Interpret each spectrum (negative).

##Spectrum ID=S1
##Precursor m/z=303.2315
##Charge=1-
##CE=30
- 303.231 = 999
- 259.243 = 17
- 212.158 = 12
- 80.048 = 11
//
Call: The ion is C20H31O2-. This scan alone may not settle the call. RT 1.7 min.

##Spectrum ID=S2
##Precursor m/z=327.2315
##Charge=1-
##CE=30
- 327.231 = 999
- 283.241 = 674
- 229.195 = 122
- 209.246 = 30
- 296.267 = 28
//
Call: Tentatively the lipid FA 22:6 (C22H32O2, [M-H]-). Estimated probability 0.53. RT 1.6 min.
Peaks:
  327.231 precursor
  283.241 C21H31- loss of CO2
  229.195 C17H25- loss of C5H6O2

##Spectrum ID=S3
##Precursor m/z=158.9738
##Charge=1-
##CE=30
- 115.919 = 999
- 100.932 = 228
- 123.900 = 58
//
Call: Likely inorganic or metal-containing ion. Estimated probability 0.80. RT 1.5 min.

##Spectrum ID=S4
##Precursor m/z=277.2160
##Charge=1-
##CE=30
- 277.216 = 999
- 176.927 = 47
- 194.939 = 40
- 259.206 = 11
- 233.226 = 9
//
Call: Tentative composition C18H29O2-. RT 1.6 min.

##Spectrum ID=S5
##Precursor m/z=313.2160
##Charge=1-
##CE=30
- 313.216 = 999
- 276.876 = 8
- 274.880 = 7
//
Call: Tentative composition C21H29O2-. This scan alone may not settle the call. RT 1.7 min.

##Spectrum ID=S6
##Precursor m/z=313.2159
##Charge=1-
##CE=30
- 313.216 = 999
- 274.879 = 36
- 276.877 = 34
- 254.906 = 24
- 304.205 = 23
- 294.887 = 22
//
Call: Tentative composition C21H29O2-. This scan alone may not settle the call. RT 1.6 min.

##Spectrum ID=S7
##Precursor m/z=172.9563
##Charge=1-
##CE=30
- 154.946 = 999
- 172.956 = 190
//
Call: Tentative composition C7H3Cl2O-. May be an in-source fragment. Estimated probability 0.82. RT 1.6 min.

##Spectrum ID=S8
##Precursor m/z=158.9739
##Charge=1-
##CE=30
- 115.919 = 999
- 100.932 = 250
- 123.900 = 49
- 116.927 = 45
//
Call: Likely inorganic or metal-containing ion. Estimated probability 0.80. RT 1.6 min.

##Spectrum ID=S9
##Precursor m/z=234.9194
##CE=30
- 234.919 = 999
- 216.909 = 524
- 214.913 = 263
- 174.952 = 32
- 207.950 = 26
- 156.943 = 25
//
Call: Mass differences fit H2O to 216.909, HF to 214.913. RT 1.6 min.

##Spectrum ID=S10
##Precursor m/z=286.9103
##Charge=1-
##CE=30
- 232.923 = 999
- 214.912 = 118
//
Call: Likely metal adduct ion. Estimated probability 0.62. RT 1.6 min.

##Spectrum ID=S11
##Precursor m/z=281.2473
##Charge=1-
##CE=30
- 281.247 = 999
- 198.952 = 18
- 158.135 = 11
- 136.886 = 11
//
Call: Tentative composition C18H33O2-. May be an in-source fragment. RT 1.7 min.

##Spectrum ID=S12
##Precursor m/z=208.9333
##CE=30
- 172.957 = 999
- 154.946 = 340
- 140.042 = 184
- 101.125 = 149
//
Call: The ion is C7H4Cl3O-. This scan alone may not settle the call. Estimated probability 0.97. RT 1.7 min.
Peaks:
  172.957 C7H3Cl2O- loss of HCl

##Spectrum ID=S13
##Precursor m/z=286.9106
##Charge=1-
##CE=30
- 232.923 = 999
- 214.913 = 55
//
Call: Likely metal adduct ion. Estimated probability 0.62. RT 1.7 min.

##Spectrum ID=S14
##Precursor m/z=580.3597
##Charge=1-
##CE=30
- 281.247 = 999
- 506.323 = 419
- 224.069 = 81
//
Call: Tentatively the lipid LPC 18:1 (C26H52NO7P, [M+CH3COO]-). Estimated probability 0.57. RT 1.6 min.
Peaks:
  506.323 C25H49NO7P- loss of C3H6O2
  281.247 C18H33O2-
  224.069 C7H15NO5P-

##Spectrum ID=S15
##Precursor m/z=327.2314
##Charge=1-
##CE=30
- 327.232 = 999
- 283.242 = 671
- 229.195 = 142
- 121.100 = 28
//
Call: Tentatively the lipid FA 22:6 (C22H32O2, [M-H]-). Estimated probability 0.51. RT 1.6 min.
Peaks:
  327.232 precursor
  283.242 C21H31- loss of CO2
  229.195 C17H25- loss of C5H6O2

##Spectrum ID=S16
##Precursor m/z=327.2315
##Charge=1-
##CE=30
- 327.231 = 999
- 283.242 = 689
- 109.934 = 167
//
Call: Ion C22H31O2-, likely [M-H]- of C22H32O2; structure open. This scan alone may not settle the call. Estimated probability 0.92. RT 1.7 min.
Peaks:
  327.231 precursor
  283.242 C21H31- loss of CO2

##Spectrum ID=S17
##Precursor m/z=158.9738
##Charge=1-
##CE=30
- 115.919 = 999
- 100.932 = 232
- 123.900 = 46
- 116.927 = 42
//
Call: Likely inorganic or metal-containing ion. Estimated probability 0.80. RT 1.6 min.

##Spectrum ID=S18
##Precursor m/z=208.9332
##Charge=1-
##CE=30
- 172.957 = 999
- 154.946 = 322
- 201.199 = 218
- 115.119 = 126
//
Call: Tentative composition C7H4Cl3O-. Estimated probability 0.58. RT 1.6 min.
Peaks:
  172.957 C7H3Cl2O- loss of HCl

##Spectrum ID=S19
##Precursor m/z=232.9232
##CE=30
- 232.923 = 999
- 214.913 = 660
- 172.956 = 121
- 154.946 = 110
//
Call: Likely inorganic or metal-containing ion. Estimated probability 0.80. RT 1.6 min.

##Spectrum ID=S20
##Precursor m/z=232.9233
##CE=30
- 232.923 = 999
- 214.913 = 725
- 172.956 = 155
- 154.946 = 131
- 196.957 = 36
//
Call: Likely inorganic or metal-containing ion. Estimated probability 0.80. RT 1.6 min.

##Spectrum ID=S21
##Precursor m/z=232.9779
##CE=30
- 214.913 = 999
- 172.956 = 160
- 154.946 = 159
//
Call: Likely inorganic or metal-containing ion. Estimated probability 0.80. The spectrum may be mixed. RT 1.6 min.

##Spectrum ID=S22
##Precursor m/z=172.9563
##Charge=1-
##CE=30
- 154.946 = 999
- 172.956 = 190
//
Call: Tentative composition C7H3Cl2O-. May be an in-source fragment. Estimated probability 0.88. RT 1.6 min.

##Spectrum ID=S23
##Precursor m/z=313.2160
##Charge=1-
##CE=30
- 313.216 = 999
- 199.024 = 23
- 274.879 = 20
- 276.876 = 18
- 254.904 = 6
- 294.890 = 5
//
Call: Tentative composition C21H29O2-. This scan alone may not settle the call. RT 1.7 min.

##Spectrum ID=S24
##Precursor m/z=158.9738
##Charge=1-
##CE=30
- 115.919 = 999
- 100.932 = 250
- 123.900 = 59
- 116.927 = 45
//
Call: Likely inorganic or metal-containing ion. Estimated probability 0.80. RT 1.7 min.

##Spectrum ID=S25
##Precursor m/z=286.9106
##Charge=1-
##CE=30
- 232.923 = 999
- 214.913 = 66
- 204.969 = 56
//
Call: Likely metal adduct ion. Estimated probability 0.62. RT 1.7 min.

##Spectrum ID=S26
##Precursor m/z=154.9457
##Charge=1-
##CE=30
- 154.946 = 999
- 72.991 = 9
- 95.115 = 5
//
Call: Likely inorganic or metal-containing ion. This scan alone may not settle the call. Estimated probability 0.78. RT 1.7 min.

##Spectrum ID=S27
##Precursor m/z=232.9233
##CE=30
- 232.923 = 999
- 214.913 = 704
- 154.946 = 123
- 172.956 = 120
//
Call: Likely inorganic or metal-containing ion. Estimated probability 0.80. RT 1.7 min.

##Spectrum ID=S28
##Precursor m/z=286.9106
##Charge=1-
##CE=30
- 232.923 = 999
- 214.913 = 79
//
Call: Candidate ion formulas, none certain: C10H5BrClO3- (50% of fragment height). Top candidate: [M-H]- of C10H6BrClO3. RT 1.6 min.

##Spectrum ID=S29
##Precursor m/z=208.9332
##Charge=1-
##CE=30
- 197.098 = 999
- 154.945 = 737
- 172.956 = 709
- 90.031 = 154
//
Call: Tentative composition C7H4Cl3O-. This scan alone may not settle the call. Estimated probability 0.85. RT 1.6 min.
Peaks:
  172.956 C7H3Cl2O- loss of HCl

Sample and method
Source: Homo sapiens
MS platform: Thermo Q Exactive Plus Orbitrap
Method: CSH, negative mode
Material: jejunum lumen supernatant
Time: time point 18
Run details: factor: Time point 18
Data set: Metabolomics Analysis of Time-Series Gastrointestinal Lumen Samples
